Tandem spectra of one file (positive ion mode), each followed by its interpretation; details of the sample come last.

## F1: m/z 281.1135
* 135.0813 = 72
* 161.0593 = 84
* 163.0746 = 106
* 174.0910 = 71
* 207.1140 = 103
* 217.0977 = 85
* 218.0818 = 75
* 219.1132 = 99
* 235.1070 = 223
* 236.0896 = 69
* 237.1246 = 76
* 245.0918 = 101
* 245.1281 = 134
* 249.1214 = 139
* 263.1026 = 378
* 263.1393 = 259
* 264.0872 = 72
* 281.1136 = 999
C13H17N2O5+; most likely C13H16N2O5 as [M+H]+. No structure assigned. tR 1.3 min.
Peak assignments: 135.0813 C9H11O+ (C4H6N2O4 lost) | 161.0593 C10H9O2+ (C3H8N2O3 lost) | 174.0910 C11H12NO+ (C2H5NO4 lost) | 207.1140 C11H15N2O2+ (C2H2O3 lost) | 217.0977 C12H13N2O2+ (CH2O2 + H2O lost) | 218.0818 C12H12NO3+ (CH5NO2 lost) | 219.1132 C12H15N2O2+ (CH2O3 lost) | 237.1246 C12H17N2O3+ (CO2 lost) | 245.0918 C13H13N2O3+ (2 H2O lost) | 263.1026 C13H15N2O4+ (H2O lost) | 264.0872 C13H14NO5+ (NH3 lost) | 281.1136 C13H17N2O5+ precursor

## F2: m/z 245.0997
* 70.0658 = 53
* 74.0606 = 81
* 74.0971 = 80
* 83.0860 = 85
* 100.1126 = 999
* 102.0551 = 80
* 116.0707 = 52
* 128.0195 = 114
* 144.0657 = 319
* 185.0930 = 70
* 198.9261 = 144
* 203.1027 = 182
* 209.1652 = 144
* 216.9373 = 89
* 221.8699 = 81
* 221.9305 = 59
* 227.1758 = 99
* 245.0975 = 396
Best ion formula, uncertain: C9H18NaO6+. This spectrum alone may not be enough to confirm it. tR 1.2 min.

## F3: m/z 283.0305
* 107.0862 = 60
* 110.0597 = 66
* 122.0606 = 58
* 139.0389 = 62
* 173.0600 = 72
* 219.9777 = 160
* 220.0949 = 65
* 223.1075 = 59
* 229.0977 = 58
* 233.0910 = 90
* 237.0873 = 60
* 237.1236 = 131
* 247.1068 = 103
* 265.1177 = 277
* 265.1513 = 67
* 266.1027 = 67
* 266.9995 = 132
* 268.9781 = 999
No formula scored well. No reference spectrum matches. tR 1.3 min.

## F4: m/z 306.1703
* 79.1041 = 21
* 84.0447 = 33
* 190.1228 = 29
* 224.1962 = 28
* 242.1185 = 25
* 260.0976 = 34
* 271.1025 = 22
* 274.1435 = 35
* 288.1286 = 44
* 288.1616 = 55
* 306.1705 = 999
Best ion formula, uncertain: C17H24NO4+. This scan alone may not settle the call. tR 1.2 min.

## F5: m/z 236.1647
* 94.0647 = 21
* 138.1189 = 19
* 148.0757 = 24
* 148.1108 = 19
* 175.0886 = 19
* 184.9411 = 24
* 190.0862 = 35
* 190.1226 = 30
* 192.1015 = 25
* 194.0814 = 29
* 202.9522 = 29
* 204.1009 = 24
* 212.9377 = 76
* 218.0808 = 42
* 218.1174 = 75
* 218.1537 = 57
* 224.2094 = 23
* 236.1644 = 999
Best ion formula, uncertain: C14H22NO2+. This scan alone may not settle the call. tR 1.2 min.

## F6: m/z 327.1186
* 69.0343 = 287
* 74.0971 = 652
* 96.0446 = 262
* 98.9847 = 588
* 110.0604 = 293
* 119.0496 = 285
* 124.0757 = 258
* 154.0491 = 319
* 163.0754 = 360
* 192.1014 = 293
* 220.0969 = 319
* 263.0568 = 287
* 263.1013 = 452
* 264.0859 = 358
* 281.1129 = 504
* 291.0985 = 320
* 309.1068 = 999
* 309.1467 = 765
Best ion formula, uncertain: C14H19N2O7+. This scan alone may not settle the call. tR 1.3 min.

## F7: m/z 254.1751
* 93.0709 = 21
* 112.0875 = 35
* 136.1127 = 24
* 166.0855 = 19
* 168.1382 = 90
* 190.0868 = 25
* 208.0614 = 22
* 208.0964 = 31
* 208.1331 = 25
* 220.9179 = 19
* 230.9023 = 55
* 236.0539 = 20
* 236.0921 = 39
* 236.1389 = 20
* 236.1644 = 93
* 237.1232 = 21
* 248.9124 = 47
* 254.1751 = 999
Ion formula C14H24NO3+; adduct and structure open. Another ion of the same compound would help confirm this. tR 1.3 min.

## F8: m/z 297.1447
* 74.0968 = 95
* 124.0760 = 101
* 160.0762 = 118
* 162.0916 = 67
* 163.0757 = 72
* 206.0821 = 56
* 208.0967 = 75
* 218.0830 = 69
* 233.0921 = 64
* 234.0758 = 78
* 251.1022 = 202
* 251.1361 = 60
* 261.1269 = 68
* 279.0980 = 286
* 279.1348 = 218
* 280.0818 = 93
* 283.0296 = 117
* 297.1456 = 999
Best ion formula, uncertain: C14H21N2O5+. Another ion of the same compound would help confirm this. tR 1.2 min.
Peak assignments: 74.0968 C4H12N+ | 124.0760 C7H10NO+ (C7H11NO4 lost) | 160.0762 C10H10NO+ (C4H11NO4 lost) | 162.0916 C10H12NO+ (C4H9NO4 lost) | 163.0757 C10H11O2+ (C4H10N2O3 lost) | 206.0821 C11H12NO3+ (C3H9NO2 lost) | 208.0967 C11H14NO3+ (C3H7NO2 lost) | 233.0921 C12H13N2O3+ (C2H8O2 lost) | 234.0758 C12H12NO4+ (C2H9NO lost) | 279.1348 C14H19N2O4+ (H2O lost) | 297.1456 C14H21N2O5+ precursor

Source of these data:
Source given for the study: environmental samples
MS platform: Q Exactive HF
Preparation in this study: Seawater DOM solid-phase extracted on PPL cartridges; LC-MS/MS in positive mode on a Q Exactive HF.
This injection: setting: ocean cast 67; method: LC-MS/MS positive mode, Q Exactive HF; extract: PPL solid-phase extraction; material: seawater dissolved organic matter
Title: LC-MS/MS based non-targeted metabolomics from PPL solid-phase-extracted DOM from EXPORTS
